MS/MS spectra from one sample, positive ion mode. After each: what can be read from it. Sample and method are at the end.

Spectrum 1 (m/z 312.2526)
strong: [312.2530 [C18H34NO3+ precursor], 254.2113 [C15H28NO2+], 86.0965 [C5H12N+]]
medium: [295.1074, 168.1383 [C10H18NO+], 186.1487 [C10H20NO2+], 114.1277 [C7H16N+], 156.0809, 95.0854 [C7H11+], 109.1013 [C8H13+], 293.2347 [C18H31NO2+•], 81.0700 [C6H9+], 236.2008 [C15H26NO+], 158.1173 [C8H16NO2+]]
weak: [188.0707, 140.1071 [C8H14NO+], 93.0699 [C7H9+], 255.2133]
Result: Best ion formula, uncertain: C18H34NO3+. (p = 0.69). RT 3.8 min.

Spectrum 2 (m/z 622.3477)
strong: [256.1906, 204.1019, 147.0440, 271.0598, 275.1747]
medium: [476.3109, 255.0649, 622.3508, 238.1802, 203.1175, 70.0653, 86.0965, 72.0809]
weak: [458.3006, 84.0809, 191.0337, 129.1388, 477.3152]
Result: Fragments with one fitting formula: 86.0965 C5H12N+, 72.0809 C4H10N+, 70.0653 C4H8N+. Ranked ion formulas (unconfirmed): C35H48N3O7+ (100% of fragment height). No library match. RT 3.8 min.

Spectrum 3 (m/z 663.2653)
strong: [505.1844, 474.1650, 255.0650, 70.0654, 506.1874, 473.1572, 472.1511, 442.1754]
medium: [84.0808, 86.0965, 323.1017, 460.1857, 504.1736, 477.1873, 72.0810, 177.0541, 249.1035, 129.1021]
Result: Precursor loses C8H13NO5 to 460.1857. Fragments with one fitting formula: 129.1021 C6H13N2O+, 86.0965 C5H12N+, 84.0808 C5H10N+, 72.0810 C4H10N+, 70.0654 C4H8N+. Commonly read as 86.0965 (leucine or isoleucine immonium), 84.0808 (lysine or pipecolate immonium), 70.0654 (proline immonium), though other structures fit. No formula scored well. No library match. RT 3.8 min.

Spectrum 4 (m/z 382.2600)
strong: [382.2589 [C21H36NO5+ precursor], 290.2111 [C18H28NO2+]]
medium: [177.0544 [C10H9O3+], 308.2217 [C18H30NO3+], 178.0582, 147.0440 [C9H7O2+]]
weak: [291.2187, 107.0855 [C8H11+], 262.2161 [C17H28NO+], 364.2482 [C21H34NO4+], 95.0854 [C7H11+], 128.0705 [C6H10NO2+], 70.0654 [C4H8N+], 149.1324 [C11H17+], 84.0807 [C5H10N+], 72.0809 [C4H10N+], 81.0699 [C6H9+], 93.0698]
Result: Best ion formula, uncertain: C21H36NO5+. (p = 0.59). RT 3.8 min.

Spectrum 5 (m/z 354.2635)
strong: [354.2643 [C20H36NO4+ precursor]]
medium: [240.1593 [C13H22NO3+], 177.0546 [C10H9O3+], 70.0653 [C4H8N+], 178.0581]
weak: [336.2541 [C20H34NO3+], 84.0808 [C5H10N+], 145.0284 [C9H5O2+], 112.0755 [C6H10NO+], 154.1227 [C9H16NO+], 228.1602 [C12H22NO3+], 95.0855 [C7H11+], 133.1014 [C10H13+], 172.1334 [C9H18NO2+], 86.0963 [C5H12N+], 105.0697 [C8H9+], 93.0699 [C7H9+], 81.0335 [C5H5O+]]
Result: Best ion formula, uncertain: C20H36NO4+. (p = 0.80). RT 3.8 min.

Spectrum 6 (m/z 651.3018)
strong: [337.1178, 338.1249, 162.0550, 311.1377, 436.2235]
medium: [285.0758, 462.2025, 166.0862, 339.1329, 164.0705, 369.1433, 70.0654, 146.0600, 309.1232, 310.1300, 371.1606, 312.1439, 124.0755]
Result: Fragments with one fitting formula: 124.0755 C7H10NO+, 70.0654 C4H8N+. Commonly read as 70.0654 (proline immonium), though other structures fit. No formula scored well. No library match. RT 3.8 min.

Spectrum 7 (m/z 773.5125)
strong: [157.0973 [C7H13N2O2+], 86.0965 [C5H12N+], 225.1600 [C12H21N2O2+], 157.1334 [C8H17N2O+], 72.0810 [C4H10N+], 185.1285 [C9H17N2O2+], 139.0865 [C7H11N2O+], 118.1225 [C6H16NO+]]
medium: [159.1128 [C7H15N2O2+], 226.1187 [C10H16N3O3+], 187.1077 [C8H15N2O3+], 254.1503 [C12H20N3O3+], 140.1068 [C8H14NO+], 270.1811 [C13H24N3O3+], 173.1286 [C8H17N2O2+], 86.0601 [C4H8NO+], 201.1235 [C9H17N2O3+], 339.2030]
Result: Best ion formula, uncertain: C36H69N8O10+. (p = 0.68). RT 3.9 min.

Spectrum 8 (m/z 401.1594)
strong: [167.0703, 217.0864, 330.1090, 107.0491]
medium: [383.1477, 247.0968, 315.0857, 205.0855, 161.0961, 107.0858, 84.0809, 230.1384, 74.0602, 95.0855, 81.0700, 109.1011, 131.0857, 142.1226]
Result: Fragments with one fitting formula: 142.1226 C8H16NO+, 131.0857 C10H11+, 109.1011 C8H13+, 107.0858 C8H11+, 107.0491 C7H7O+, 95.0855 C7H11+, 84.0809 C5H10N+, 81.0700 C6H9+, 74.0602 C3H8NO+. Commonly read as 84.0809 (lysine or pipecolate immonium), though other structures fit. No formula scored well. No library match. RT 3.9 min.

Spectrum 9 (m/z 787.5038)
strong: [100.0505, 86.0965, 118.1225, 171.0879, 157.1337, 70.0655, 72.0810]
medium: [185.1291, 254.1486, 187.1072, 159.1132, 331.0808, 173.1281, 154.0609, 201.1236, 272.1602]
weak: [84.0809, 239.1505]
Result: Fragments with one fitting formula: 159.1132 C7H15N2O2+, 157.1337 C8H17N2O+, 154.0609 C6H8N3O2+, 118.1225 C6H16NO+, 100.0505 C3H6N3O+, 86.0965 C5H12N+, 72.0810 C4H10N+, 70.0655 C4H8N+. Commonly read as 86.0965 (leucine or isoleucine immonium), 70.0655 (proline immonium), though other structures fit. No formula scored well. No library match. RT 3.9 min.

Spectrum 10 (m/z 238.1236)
strong: [238.1240 [C11H21NNaOS+ precursor], 109.0649 [C7H9O+], 81.0700 [C6H9+]]
medium: [95.0855 [C7H11+], 67.0545 [C5H7+], 174.1249 [C10H17NNa+], 95.0491 [C6H7O+], 93.0699 [C7H9+], 109.1012 [C8H13+], 79.0545 [C6H7+], 107.0854 [C8H11+], 159.1168, 145.1013, 107.0492 [C7H7O+], 91.0543 [C7H7+], 135.1168 [C10H15+], 105.0698 [C8H9+], 177.1275]
Result: C11H21NNaOS+; most likely C11H21NOS as [M+Na]+. No structure assigned. Another ion of the same compound would help confirm this. (p = 0.87). RT 3.9 min.

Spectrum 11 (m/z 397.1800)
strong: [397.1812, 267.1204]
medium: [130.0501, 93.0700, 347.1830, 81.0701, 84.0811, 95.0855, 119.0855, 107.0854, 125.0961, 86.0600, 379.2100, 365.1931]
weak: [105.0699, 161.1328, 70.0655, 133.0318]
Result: Fragments with one fitting formula: 161.1328 C12H17+, 130.0501 C5H8NO3+, 125.0961 C8H13O+, 119.0855 C9H11+, 107.0854 C8H11+, 105.0699 C8H9+, 95.0855 C7H11+, 93.0700 C7H9+, 86.0600 C4H8NO+, 84.0811 C5H10N+, 81.0701 C6H9+, 70.0655 C4H8N+. Commonly read as 84.0811 (lysine or pipecolate immonium), though other structures fit. No formula scored well. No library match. RT 3.9 min.

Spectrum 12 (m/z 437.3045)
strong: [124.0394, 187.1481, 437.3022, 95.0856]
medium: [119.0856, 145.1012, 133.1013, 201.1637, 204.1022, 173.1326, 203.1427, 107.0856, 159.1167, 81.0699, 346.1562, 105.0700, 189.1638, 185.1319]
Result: Fragments with one fitting formula: 173.1326 C13H17+, 159.1167 C12H15+, 145.1012 C11H13+, 133.1013 C10H13+, 124.0394 C6H6NO2+, 119.0856 C9H11+, 107.0856 C8H11+, 105.0700 C8H9+, 95.0856 C7H11+, 81.0699 C6H9+. Ranked ion formulas (unconfirmed): C21H45N2O5S+ (96% of fragment height). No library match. RT 3.9 min.

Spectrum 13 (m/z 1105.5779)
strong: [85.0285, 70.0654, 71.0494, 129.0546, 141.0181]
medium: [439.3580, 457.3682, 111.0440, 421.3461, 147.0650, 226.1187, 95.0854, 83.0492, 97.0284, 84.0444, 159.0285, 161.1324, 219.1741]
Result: Fragments with one fitting formula: 161.1324 C12H17+, 141.0181 C6H5O4+, 129.0546 C6H9O3+, 111.0440 C6H7O2+, 97.0284 C5H5O2+, 95.0854 C7H11+, 85.0285 C4H5O2+, 84.0444 C4H6NO+, 83.0492 C5H7O+, 71.0494 C4H7O+, 70.0654 C4H8N+. Commonly read as 70.0654 (proline immonium), though other structures fit. No formula scored well. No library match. RT 3.9 min.

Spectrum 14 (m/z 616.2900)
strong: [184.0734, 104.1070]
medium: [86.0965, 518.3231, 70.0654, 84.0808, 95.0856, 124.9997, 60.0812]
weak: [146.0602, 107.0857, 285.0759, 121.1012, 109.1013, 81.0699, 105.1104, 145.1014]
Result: Fragments with one fitting formula: 104.1070 C5H14NO+, 95.0856 C7H11+, 86.0965 C5H12N+, 84.0808 C5H10N+, 70.0654 C4H8N+, 60.0812 C3H10N+. Commonly read as 104.1070 (choline), though other structures fit. No formula scored well. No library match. RT 3.9 min.

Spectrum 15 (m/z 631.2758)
strong: [140.0706 [C7H10NO2+], 204.0656 [C11H10NO3+], 287.1386 [C16H19N2O3+], 313.1180 [C17H17N2O4+], 174.0550 [C10H8NO2+], 458.1702 [C26H24N3O5+], 303.1334 [C16H19N2O4+], 269.1280 [C16H17N2O2+], 206.0810 [C11H12NO3+], 599.2490 [C33H35N4O7+], 400.1641 [C24H22N3O3+], 459.1774 [C23H27N2O8+], 285.1230 [C16H17N2O3+], 122.0600 [C7H8NO+], 124.0757 [C7H10NO+]]
medium: [345.1444 [C18H21N2O5+], 146.0602 [C9H8NO+], 399.1581 [C26H23O4+]]
Result: Tentatively C=CC1=C(C)C(=Cc2[nH]c(C3c4[nH]c(CC5NC(=O)C(C)=C5CCO)c(C)c4C(=O)C3C(=O)OC)c(CCC(=O)O)c2C)NC1=O or a related isomer (C34H38N4O8, [M+H]+). Class: Tetrapyrroles and derivatives. (p = 0.52). RT 3.9 min.
Structure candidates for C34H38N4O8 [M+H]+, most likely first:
  C=CC1=C(C)C(=Cc2[nH]c(C3c4[nH]c(CC5NC(=O)C(C)=C5CCO)c(C)c4C(=O)C3C(=O)OC)c(CCC(=O)O)c2C)NC1=O (0.33)
  C=CC1=C(C)C(c2[nH]c(C3c4[nH]c(Cc5[nH]c(C=O)c(C)c5CCO)c(C)c4C(=O)C3C(=O)OC)c(CCC(=O)O)c2C)NC1=O (0.03)
  other (0.64)

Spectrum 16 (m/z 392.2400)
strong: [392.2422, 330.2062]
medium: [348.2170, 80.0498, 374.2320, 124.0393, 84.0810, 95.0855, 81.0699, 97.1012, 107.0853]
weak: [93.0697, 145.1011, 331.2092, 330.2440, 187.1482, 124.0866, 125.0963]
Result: Fragments with one fitting formula: 145.1011 C11H13+, 125.0963 C8H13O+, 124.0866 C6H10N3+, 124.0393 C6H6NO2+, 107.0853 C8H11+, 97.1012 C7H13+, 95.0855 C7H11+, 93.0697 C7H9+, 84.0810 C5H10N+, 81.0699 C6H9+, 80.0498 C5H6N+. Commonly read as 84.0810 (lysine or pipecolate immonium), though other structures fit. Ranked ion formulas (unconfirmed): C20H35NNaO5+ (80% of fragment height). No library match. RT 4.0 min.

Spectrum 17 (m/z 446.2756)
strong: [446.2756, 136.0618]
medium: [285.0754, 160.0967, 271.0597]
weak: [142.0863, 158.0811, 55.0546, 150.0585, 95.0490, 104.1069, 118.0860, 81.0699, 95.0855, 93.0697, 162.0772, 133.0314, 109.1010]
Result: Fragments with one fitting formula: 162.0772 C7H8N5+, 160.0967 C7H14NO3+, 158.0811 C7H12NO3+, 142.0863 C7H12NO2+, 136.0618 C5H6N5+, 118.0860 C5H12NO2+, 109.1010 C8H13+, 104.1069 C5H14NO+, 95.0855 C7H11+, 95.0490 C6H7O+, 93.0697 C7H9+, 81.0699 C6H9+, 55.0546 C4H7+. Commonly read as 136.0618 (protonated adenine), though other structures fit. No formula scored well. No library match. RT 4.0 min.

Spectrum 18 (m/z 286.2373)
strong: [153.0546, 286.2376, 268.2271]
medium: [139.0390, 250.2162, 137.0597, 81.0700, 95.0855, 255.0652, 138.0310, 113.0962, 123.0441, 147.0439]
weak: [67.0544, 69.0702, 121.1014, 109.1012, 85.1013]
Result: Composition C16H32NO3+; not identified further. RT 4.0 min.

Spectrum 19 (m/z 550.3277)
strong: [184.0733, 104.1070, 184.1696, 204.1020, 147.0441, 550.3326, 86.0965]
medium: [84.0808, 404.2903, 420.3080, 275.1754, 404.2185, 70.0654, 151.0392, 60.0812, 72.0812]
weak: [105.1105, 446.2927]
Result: Fragments with one fitting formula: 104.1070 C5H14NO+, 86.0965 C5H12N+, 84.0808 C5H10N+, 72.0812 C4H10N+, 70.0654 C4H8N+, 60.0812 C3H10N+. Commonly read as 104.1070 (choline), 84.0808 (lysine or pipecolate immonium), though other structures fit. No formula scored well. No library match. RT 4.0 min.

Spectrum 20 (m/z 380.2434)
strong: [321.1693 [C18H25O5+], 134.0963 [C9H12N+], 197.1284]
medium: [380.2381, 322.1719, 113.0597 [C6H9O2+], 84.0808 [C5H10N+], 95.0854 [C7H11+], 70.0655 [C4H8N+]]
weak: [81.0699 [C6H9+], 149.1323 [C11H17+], 139.1116 [C9H15O+], 121.1012 [C9H13+], 362.2703, 119.0854, 167.0698, 363.1775, 109.1011]
Result: Best ion formula, uncertain: C21H34NO5+. (p = 0.80). RT 4.0 min.

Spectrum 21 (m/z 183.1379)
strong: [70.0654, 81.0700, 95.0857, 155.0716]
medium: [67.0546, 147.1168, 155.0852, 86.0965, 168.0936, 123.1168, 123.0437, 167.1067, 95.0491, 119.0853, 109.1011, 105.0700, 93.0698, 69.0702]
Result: Precursor loses 2 H2O to 147.1168, C2H4O2 to 123.1168. Fragments with one fitting formula: 123.1168 C9H15+, 109.1011 C8H13+, 95.0857 C7H11+, 95.0491 C6H7O+, 93.0698 C7H9+, 81.0700 C6H9+, 69.0702 C5H9+, 67.0546 C5H7+. No formula scored well. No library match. RT 4.0 min.

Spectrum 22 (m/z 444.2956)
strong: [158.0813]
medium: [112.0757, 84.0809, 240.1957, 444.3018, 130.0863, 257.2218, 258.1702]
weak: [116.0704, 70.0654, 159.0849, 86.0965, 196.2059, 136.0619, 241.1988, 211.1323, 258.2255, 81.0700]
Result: Fragments with one fitting formula: 158.0813 C7H12NO3+, 130.0863 C6H12NO2+, 112.0757 C6H10NO+, 84.0809 C5H10N+. Commonly read as 84.0809 (lysine or pipecolate immonium), though other structures fit. No formula scored well. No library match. RT 4.0 min.

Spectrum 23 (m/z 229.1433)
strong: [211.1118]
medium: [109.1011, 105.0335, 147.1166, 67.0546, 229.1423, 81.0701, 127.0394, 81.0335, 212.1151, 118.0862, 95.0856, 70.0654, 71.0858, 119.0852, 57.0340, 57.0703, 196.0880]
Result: C12H21O4+; most likely C12H20O4 as [M+H]+. No structure assigned. RT 4.0 min.

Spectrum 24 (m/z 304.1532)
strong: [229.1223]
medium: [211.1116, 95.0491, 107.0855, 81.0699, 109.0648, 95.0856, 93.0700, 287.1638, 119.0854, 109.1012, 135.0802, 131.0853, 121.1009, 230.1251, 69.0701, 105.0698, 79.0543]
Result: Precursor loses C2H5NO2 to 229.1223. Ranked ion formulas (unconfirmed): C17H22NO4+ (91% of fragment height). Top candidate: [M+H]+ of C17H21NO4. Under C17H22NO4+: fragment formulas: 229.1223 C15H17O2+, 211.1116 C15H15O+, 135.0802 C9H11O+, 131.0853 C10H11+, 121.1009 C9H13+, 119.0854 C9H11+, 109.1012 C8H13+, 109.0648 C7H9O+, 107.0855 C8H11+, 105.0698 C8H9+, 95.0856 C7H11+, 95.0491 C6H7O+, 93.0700 C7H9+, 81.0699 C6H9+, 79.0543 C6H7+, 69.0701 C5H9+. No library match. RT 4.1 min.

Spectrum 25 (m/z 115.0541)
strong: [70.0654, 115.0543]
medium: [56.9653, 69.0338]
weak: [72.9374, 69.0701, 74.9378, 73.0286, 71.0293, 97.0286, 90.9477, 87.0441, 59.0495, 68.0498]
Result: No formula scored well. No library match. RT 4.1 min.

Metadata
Source given for the study: C57BL/6N
Mass spectrometer: Q Exactive
Preparation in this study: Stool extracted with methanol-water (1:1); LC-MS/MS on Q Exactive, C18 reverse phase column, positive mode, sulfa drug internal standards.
Material: control food
Method: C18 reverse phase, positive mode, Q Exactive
Latitude and longitude as deposited: 42.06 N, 87.67 W
Time: surgery
Extract: methanol-water (1:1)
Dataset: ONR Primary - Stool
